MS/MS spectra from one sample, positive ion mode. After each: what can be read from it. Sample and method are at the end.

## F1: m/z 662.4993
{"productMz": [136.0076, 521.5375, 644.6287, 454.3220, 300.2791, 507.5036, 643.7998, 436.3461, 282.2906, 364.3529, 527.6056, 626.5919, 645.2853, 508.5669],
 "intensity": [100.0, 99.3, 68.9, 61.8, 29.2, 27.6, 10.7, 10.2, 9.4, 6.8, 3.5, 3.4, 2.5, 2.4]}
Reads as inorganic or metal-containing ion. This scan alone may not settle the call. It comes off at 19.6 min.

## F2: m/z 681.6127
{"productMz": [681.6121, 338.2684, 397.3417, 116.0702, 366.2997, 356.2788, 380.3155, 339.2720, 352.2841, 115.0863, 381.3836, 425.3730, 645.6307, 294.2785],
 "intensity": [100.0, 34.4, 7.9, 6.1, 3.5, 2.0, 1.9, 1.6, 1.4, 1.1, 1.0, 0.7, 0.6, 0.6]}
Best ion formula, uncertain: C41H81N2O5+. It comes off at 19.7 min.
Chance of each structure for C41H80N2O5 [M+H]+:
CCCCCCCCCCCCCCCCCC(=O)OC(CCCCCCCCC)CCCCCCCC(=O)NC(CCCN)C(=O)O, p=0.24
CCCCCCCCCCCCCCCCCC(=O)OC(CCCCCCCCCCCCCCC)CC(=O)NC(CCCN)C(=O)O, p=0.11
5-amino-2-(9-hexadecanoyloxyicosanoylamino)pentanoic acid, CCCCCCCCCCCCCCCC(=O)OC(CCCCCCCCCCC)CCCCCCCC(=O)NC(CCCN)C(=O)O, p=0.06
not listed, p=0.59
Peak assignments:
116.0702 = C5H10NO2+
338.2684 = C20H36NO3+
352.2841 = C21H38NO3+
356.2788 = C20H38NO4+
366.2997 = C22H40NO3+
380.3155 = C23H42NO3+
397.3417 = C23H45N2O3+
681.6121 = C41H81N2O5+ (precursor)

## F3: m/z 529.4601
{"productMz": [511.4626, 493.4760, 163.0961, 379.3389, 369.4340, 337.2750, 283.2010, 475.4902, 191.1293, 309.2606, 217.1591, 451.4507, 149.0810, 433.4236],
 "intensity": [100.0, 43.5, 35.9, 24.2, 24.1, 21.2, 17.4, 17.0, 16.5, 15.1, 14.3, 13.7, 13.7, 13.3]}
The ion is C35H61O3+. This scan alone may not settle the call. Much of the strong signal is not assigned to this ion. It comes off at 19.8 min.

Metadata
Source given for the study: soil microbial community
Acquired on: LTQ Orbitrap Velos Pro
Preparation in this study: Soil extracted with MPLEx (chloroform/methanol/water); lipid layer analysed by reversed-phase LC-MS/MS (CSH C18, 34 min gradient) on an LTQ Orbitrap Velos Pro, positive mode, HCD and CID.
Material: arid grassland soil
Time: 180 min after wet-up
Method: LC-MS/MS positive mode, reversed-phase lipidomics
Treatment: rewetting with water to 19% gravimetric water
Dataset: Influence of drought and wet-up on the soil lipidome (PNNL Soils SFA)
Keywords: soil lipidomics, drought, wet-up
